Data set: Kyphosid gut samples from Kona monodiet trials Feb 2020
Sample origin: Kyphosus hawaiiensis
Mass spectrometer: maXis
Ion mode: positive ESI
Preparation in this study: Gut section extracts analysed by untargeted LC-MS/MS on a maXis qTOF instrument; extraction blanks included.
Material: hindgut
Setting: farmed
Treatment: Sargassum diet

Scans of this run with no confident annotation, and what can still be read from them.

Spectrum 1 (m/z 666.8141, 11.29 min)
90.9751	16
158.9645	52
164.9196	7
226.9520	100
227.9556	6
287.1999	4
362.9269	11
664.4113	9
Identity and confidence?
Likely inorganic or metal-containing ion. Estimated probability 0.80.

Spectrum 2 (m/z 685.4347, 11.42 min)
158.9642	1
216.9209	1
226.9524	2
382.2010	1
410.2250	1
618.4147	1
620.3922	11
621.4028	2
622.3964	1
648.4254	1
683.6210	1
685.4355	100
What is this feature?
Tentative composition C42H63NaO4P+. Another ion of the same compound would help confirm this.

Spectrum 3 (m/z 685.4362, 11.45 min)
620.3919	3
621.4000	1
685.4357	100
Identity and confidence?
Composition C42H63NaO4P+; not identified further. Another ion of the same compound would help confirm this.

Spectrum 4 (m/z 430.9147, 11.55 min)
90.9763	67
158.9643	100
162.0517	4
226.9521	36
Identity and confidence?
Likely salt cluster ion: C6H6O12Na7+. Estimated probability 0.84.

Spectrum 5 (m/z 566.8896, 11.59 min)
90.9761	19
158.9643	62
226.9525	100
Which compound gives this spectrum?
Likely inorganic or metal-containing ion. Estimated probability 0.80.

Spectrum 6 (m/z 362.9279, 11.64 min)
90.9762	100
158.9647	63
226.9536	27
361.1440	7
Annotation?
Likely inorganic or metal-containing ion. Estimated probability 0.80.

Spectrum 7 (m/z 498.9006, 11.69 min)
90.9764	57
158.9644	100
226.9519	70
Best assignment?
Likely salt cluster ion: C7H3O10F6Na6+. Estimated probability 0.96.

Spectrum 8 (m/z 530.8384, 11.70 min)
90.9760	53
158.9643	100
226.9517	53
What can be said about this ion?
Likely salt cluster ion: C5H9O12Cl2Na7K+. Estimated probability 0.85.
